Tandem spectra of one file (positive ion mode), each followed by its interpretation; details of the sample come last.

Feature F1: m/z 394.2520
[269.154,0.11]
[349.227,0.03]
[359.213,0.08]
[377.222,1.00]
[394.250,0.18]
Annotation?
Ranked ion formulas (unconfirmed): C24H32N3O2+ 0.88. Top candidate: [M+H]+ of C24H31N3O2. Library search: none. RT 52.5 min.

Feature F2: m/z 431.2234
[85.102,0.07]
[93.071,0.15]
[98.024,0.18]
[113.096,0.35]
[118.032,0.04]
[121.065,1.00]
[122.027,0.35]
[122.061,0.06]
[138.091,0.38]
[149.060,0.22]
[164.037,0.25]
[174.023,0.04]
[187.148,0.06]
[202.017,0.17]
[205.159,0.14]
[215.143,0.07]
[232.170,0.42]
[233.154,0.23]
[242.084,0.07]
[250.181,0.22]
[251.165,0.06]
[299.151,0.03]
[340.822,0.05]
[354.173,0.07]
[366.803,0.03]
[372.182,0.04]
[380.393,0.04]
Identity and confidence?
Fragments with one fitting formula: 122.061 C7H8NO+, 121.065 C8H9O+, 98.024 C4H4NO2+, 93.071 C7H9+, 85.102 C6H13+. Ranked ion formulas (unconfirmed): C20H35N2O6S+ 0.25. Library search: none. RT 50.6 min.

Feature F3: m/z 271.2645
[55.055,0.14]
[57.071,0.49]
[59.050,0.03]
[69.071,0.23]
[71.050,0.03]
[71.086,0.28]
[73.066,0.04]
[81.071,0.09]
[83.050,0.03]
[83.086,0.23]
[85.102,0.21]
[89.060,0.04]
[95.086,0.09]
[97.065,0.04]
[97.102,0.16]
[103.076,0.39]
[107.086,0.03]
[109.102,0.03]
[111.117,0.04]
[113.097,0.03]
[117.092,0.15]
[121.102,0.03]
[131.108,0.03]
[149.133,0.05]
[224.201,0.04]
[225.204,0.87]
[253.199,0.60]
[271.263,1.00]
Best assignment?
Peaks explained: 103.076 C5H11O2+, 83.086 C6H11+, 71.086 C5H11+, 57.071 C4H9+. C17H35O2+; most likely C17H34O2 as [M+H]+. No structure assigned. Estimated probability 0.99. RT 52.4 min.

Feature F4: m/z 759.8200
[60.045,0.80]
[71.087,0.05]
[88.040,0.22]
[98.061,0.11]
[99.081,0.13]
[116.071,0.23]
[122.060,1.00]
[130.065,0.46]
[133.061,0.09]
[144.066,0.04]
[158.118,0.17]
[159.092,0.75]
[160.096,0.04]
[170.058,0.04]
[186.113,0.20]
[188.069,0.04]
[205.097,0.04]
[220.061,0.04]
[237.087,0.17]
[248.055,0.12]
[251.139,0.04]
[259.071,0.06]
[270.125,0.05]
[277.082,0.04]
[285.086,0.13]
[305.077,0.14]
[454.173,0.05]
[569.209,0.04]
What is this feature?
Fragments with one fitting formula: 159.092 C10H11N2+, 130.065 C9H8N+, 116.071 C5H10NO2+, 88.040 C3H6NO2+, 60.045 C2H6NO+. Commonly read as 159.092 (tryptophan immonium), 130.065 (indole methylene), though other structures fit. No confident formula. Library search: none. RT 52.6 min.

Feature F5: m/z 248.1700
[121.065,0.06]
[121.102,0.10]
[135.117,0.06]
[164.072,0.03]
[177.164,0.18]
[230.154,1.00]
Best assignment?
No confident formula. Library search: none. RT 52.5 min.

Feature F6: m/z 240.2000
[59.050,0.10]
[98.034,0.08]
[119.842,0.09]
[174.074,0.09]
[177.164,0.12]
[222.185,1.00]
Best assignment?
No confident formula. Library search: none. RT 51.8 min.

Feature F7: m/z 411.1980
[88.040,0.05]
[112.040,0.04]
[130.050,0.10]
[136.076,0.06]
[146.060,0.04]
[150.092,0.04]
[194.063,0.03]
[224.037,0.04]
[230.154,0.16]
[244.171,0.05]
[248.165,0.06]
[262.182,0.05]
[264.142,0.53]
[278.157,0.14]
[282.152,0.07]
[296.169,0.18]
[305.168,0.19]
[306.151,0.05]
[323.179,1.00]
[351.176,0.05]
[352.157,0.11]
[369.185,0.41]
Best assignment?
Mass differences fit C2H2O to 369.185. C20H31N2O5S+; most likely C20H30N2O5S as [M+H]+. No structure assigned. Class: Carboxylic acids and derivatives. Estimated probability 0.76. RT 51.8 min.

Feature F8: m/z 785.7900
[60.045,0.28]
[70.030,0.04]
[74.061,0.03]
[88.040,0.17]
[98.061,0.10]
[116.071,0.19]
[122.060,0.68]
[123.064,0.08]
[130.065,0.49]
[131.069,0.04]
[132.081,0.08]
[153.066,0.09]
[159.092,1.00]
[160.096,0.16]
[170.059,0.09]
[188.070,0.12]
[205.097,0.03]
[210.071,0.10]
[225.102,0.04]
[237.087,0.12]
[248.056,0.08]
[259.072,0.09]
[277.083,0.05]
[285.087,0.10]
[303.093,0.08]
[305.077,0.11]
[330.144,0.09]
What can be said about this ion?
Fragments with one fitting formula: 159.092 C10H11N2+, 130.065 C9H8N+, 122.060 C7H8NO+, 116.071 C5H10NO2+, 60.045 C2H6NO+. Commonly read as 159.092 (tryptophan immonium), 130.065 (indole methylene), though other structures fit. No confident formula. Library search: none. RT 52.1 min.

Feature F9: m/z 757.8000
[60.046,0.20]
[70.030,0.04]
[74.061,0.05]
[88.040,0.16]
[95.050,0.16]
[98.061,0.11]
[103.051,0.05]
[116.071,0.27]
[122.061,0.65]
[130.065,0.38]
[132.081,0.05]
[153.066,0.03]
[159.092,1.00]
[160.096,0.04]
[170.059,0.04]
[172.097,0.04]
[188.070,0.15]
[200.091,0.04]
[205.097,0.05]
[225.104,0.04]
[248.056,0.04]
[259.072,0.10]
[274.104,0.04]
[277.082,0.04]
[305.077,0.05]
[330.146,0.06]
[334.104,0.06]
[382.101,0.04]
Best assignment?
Fragments with one fitting formula: 159.092 C10H11N2+, 130.065 C9H8N+, 122.061 C7H8NO+, 116.071 C5H10NO2+, 60.046 C2H6NO+. Commonly read as 159.092 (tryptophan immonium), 130.065 (indole methylene), though other structures fit. No confident formula. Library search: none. RT 51.1 min.

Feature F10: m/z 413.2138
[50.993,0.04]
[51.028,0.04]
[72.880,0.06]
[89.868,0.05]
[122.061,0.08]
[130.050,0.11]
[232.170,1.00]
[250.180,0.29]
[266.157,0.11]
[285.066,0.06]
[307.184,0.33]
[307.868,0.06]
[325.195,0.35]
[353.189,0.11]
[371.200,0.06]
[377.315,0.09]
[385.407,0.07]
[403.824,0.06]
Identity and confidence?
Fragments with one fitting formula: 130.050 C5H8NO3+, 122.061 C7H8NO+. No confident formula. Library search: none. RT 52.5 min.

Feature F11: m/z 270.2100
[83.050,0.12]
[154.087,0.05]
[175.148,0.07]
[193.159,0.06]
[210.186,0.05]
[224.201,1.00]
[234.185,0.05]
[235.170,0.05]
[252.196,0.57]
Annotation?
C15H28NO3+; most likely C15H27NO3 as [M+H]+. No structure assigned. Estimated probability 0.81. RT 52.6 min.

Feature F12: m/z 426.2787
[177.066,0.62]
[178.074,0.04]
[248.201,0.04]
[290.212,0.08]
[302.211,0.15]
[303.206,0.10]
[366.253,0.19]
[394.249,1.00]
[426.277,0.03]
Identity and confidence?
Ranked ion formulas (unconfirmed): C25H36N3O3+ 0.20. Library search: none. RT 51.9 min.

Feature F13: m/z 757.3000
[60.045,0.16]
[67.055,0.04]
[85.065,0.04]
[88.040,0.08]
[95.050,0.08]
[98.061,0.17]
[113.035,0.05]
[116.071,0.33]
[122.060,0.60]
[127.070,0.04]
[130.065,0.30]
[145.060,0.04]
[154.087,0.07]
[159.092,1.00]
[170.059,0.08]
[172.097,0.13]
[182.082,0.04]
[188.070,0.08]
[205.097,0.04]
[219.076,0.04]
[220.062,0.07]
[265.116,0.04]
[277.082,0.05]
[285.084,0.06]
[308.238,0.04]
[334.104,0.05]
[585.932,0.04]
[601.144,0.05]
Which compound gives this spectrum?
Fragments with one fitting formula: 159.092 C10H11N2+, 130.065 C9H8N+, 116.071 C5H10NO2+, 98.061 C5H8NO+, 60.045 C2H6NO+. Commonly read as 159.092 (tryptophan immonium), 130.065 (indole methylene), though other structures fit. No confident formula. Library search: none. RT 51.0 min.

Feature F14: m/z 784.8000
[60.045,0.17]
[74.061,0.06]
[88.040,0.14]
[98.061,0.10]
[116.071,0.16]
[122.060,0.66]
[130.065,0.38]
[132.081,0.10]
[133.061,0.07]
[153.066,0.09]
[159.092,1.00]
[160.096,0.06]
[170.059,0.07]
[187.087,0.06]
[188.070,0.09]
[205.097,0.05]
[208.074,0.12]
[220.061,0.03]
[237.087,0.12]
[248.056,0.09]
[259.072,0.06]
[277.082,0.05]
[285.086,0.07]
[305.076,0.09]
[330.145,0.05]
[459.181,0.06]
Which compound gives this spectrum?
Fragments with one fitting formula: 159.092 C10H11N2+, 130.065 C9H8N+, 116.071 C5H10NO2+, 88.040 C3H6NO2+, 60.045 C2H6NO+. Commonly read as 159.092 (tryptophan immonium), 130.065 (indole methylene), though other structures fit. No confident formula. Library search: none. RT 52.1 min.

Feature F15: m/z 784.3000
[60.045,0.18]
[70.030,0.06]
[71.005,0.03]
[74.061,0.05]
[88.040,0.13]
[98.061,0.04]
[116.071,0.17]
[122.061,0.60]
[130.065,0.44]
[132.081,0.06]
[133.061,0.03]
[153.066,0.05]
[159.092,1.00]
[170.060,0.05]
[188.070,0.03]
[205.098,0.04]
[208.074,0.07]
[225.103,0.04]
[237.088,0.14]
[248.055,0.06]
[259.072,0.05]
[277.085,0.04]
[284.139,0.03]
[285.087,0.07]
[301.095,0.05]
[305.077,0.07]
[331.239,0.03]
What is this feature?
Fragments with one fitting formula: 159.092 C10H11N2+, 130.065 C9H8N+, 122.061 C7H8NO+, 116.071 C5H10NO2+, 60.045 C2H6NO+. Commonly read as 159.092 (tryptophan immonium), 130.065 (indole methylene), though other structures fit. No confident formula. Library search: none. RT 52.1 min.

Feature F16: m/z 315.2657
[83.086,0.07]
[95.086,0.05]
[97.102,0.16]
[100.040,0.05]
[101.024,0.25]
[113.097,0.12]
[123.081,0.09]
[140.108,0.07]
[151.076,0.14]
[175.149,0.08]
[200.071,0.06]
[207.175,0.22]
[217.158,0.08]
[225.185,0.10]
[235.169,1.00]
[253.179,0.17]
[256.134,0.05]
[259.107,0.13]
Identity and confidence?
Fragments with one fitting formula: 140.108 C8H14NO+, 123.081 C8H11O+, 113.097 C7H13O+, 101.024 C4H5O3+, 97.102 C7H13+. Ranked ion formulas (unconfirmed): C17H35N2O3+ 0.09. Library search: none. RT 50.5 min.

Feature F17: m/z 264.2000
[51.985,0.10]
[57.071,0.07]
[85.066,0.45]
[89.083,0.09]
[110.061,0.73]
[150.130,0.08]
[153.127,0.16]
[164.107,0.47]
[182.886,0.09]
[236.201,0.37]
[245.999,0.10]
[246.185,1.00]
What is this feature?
Fragments with one fitting formula: 57.071 C4H9+. No confident formula. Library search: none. RT 52.1 min.

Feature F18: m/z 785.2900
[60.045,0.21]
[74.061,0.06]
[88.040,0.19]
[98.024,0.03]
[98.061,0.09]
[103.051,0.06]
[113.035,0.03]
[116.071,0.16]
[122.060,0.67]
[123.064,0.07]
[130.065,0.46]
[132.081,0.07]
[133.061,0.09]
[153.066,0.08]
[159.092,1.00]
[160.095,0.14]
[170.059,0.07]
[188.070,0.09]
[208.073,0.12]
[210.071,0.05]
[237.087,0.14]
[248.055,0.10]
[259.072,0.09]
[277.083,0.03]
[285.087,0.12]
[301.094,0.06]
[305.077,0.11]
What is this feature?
Fragments with one fitting formula: 159.092 C10H11N2+, 130.065 C9H8N+, 116.071 C5H10NO2+, 88.040 C3H6NO2+, 60.045 C2H6NO+. Commonly read as 159.092 (tryptophan immonium), 130.065 (indole methylene), though other structures fit. No confident formula. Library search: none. RT 52.1 min.

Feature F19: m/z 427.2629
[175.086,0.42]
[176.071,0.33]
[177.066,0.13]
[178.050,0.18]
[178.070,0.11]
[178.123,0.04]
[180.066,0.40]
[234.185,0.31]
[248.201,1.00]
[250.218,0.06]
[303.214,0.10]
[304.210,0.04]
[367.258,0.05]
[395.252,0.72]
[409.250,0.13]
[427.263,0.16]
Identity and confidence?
Mass differences fit H2O to 409.250. Ion formula probably C25H35N2O4+. This scan alone may not settle the call. Estimated probability 0.63. RT 51.7 min.

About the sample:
Organism: Streptomyces coelicolor
Acquired on: Diones UltiMate 3000
Study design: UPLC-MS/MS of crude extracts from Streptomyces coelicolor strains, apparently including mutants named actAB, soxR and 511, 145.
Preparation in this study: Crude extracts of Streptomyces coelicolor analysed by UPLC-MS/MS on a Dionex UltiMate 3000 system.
Project: Streptomyces data August 2019
